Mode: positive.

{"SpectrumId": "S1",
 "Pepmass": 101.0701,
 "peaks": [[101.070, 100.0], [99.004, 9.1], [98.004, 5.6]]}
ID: Ion formula probably C4H9N2O+. A better scan would help confirm this. Elutes at 617 s.

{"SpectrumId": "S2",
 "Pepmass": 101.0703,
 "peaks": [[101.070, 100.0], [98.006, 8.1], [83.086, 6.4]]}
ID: Ion formula probably C4H9N2O+. A better scan would help confirm this. Elutes at 640 s.

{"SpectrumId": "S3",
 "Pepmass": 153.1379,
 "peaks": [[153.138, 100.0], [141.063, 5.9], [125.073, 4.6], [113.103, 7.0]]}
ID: Ion formula probably C9H17N2+. Elutes at 705 s.

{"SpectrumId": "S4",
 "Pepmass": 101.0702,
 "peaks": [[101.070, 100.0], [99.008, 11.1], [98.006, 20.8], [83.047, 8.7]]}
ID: Ion formula C4H9N2O+; adduct and structure open. A better scan would help confirm this. Elutes at 594 s.

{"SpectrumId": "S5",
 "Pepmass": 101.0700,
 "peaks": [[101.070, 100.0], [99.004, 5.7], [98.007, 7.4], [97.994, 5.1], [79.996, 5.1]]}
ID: Ion formula probably C4H9N2O+. A better scan would help confirm this. Elutes at 613 s.

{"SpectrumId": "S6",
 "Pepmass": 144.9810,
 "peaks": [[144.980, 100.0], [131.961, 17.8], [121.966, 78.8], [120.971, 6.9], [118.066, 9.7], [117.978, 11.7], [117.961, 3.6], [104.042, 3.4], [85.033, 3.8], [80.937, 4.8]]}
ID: Likely inorganic or metal-containing ion. Elutes at 707 s.

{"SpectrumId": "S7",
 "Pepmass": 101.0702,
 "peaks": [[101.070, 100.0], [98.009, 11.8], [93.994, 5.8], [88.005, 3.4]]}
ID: Ion formula probably C4H9N2O+. A better scan would help confirm this. Elutes at 625 s.

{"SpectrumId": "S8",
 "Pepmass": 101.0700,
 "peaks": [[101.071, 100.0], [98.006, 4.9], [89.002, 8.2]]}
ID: Ion formula probably C4H9N2O+. A better scan would help confirm this. Elutes at 598 s.

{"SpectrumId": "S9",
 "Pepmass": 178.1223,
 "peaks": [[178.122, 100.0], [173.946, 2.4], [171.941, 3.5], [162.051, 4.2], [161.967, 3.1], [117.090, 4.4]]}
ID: Ion formula probably C11H16NO+. Elutes at 635 s.

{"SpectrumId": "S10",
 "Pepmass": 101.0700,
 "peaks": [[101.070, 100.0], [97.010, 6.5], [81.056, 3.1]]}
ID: Ion formula probably C4H9N2O+. A better scan would help confirm this. Elutes at 615 s.

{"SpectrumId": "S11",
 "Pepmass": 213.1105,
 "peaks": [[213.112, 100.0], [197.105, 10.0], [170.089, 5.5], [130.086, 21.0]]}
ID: Ion formula probably C10H14N4Na+. A better scan would help confirm this. Elutes at 732 s.

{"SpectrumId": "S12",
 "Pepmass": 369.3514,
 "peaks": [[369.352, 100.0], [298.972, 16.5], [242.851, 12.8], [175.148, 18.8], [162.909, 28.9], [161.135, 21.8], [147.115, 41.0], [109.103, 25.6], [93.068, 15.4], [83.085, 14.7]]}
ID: Ion formula C27H45+; adduct and structure open. A better scan would help confirm this. Elutes at 696 s.

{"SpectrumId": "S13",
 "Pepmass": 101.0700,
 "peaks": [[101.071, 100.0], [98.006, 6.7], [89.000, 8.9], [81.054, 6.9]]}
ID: Ion formula probably C4H9N2O+. A better scan would help confirm this. Elutes at 603 s.

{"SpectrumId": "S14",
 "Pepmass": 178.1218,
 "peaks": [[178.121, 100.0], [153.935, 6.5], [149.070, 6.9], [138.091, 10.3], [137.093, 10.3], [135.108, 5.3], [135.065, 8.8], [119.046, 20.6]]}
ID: Ion formula C11H16NO+; adduct and structure open. A better scan would help confirm this. Elutes at 670 s.

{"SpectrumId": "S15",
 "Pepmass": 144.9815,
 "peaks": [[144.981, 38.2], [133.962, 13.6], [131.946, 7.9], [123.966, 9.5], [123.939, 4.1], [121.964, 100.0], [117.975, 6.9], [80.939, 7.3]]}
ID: Likely inorganic or metal-containing ion. Elutes at 609 s.

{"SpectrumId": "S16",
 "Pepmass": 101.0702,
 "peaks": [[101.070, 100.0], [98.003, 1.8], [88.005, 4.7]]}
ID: Ion formula probably C4H9N2O+. A better scan would help confirm this. Elutes at 605 s.

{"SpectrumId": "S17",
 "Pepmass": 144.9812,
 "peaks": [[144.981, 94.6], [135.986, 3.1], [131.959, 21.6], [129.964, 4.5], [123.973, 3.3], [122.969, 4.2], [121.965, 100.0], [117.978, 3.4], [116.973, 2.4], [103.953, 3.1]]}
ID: Likely inorganic or metal-containing ion. Elutes at 673 s.

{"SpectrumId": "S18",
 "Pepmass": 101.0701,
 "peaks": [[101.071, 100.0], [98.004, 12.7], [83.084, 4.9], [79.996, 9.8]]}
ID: C4H9N2O+; most likely C4H8N2O as [M+H]+. No structure assigned. Elutes at 606 s.

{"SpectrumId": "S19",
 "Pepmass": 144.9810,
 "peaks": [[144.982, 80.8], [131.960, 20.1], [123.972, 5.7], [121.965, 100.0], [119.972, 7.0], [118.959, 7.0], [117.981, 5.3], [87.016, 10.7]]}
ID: Likely inorganic or metal-containing ion. Elutes at 671 s.

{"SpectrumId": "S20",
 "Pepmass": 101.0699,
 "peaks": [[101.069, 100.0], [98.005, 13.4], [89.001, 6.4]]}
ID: Ion formula probably C4H9N2O+. A better scan would help confirm this. Elutes at 607 s.

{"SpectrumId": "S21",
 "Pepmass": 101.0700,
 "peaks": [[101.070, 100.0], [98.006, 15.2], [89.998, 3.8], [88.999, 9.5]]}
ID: Ion formula probably C4H9N2O+. A better scan would help confirm this. Elutes at 614 s.

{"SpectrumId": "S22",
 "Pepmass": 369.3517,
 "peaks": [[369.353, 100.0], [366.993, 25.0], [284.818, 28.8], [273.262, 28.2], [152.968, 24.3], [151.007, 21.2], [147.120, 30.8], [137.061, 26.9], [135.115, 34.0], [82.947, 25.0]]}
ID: Ion formula probably C27H45+. Elutes at 698 s.

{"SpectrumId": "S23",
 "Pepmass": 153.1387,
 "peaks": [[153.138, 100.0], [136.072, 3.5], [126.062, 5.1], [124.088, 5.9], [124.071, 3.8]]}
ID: Ion formula probably C9H17N2+. Elutes at 675 s.

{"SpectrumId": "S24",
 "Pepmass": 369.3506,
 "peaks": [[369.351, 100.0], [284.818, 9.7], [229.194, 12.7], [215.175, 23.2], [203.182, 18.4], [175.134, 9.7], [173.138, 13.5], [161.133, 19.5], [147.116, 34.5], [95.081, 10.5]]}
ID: Ion formula probably C27H45+. Elutes at 695 s.

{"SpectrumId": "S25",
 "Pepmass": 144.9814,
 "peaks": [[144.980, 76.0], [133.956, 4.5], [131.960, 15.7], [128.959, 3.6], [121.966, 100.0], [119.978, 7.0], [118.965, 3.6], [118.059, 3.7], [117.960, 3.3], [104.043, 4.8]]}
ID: Likely inorganic or metal-containing ion. A better scan would help confirm this. Elutes at 737 s.

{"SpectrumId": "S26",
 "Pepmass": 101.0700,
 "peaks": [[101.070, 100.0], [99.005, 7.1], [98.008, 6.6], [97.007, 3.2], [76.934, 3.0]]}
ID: Ion formula probably C4H9N2O+. Elutes at 612 s.

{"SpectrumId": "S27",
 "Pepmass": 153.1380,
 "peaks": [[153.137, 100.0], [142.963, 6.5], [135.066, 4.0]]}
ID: Ion formula probably C9H17N2+. A better scan would help confirm this. Elutes at 674 s.

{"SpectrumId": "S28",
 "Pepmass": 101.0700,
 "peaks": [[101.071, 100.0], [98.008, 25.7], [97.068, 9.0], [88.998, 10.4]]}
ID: Ion formula probably C4H9N2O+. A better scan would help confirm this. Elutes at 603 s.

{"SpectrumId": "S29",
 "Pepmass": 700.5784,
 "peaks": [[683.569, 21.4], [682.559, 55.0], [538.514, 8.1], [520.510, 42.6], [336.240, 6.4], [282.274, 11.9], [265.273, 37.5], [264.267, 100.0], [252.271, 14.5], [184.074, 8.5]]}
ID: C40H78NO8+; most likely C40H77NO8 as [M+H]+. No structure assigned. Likely class: Sphingolipids. Elutes at 645 s.
Fragment ions: 264.267 C18H34N+; 336.240 C16H34NO6+; 520.510 C34H66NO2+; 538.514 C34H68NO3+; 682.559 C40H76NO7+ (loss of H2O)

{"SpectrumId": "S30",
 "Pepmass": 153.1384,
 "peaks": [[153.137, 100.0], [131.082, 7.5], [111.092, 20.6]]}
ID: Ion formula probably C9H17N2+. A better scan would help confirm this. Elutes at 673 s.
Fragment ions: 111.092 C6H11N2+ (loss of C3H6); 153.137 precursor

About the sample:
Organism or sample type: Mus musculus
Instrument: maXis
Preparation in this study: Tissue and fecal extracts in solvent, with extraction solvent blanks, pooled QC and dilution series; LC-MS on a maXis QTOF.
Project: CalTech murine model autism study
Keywords: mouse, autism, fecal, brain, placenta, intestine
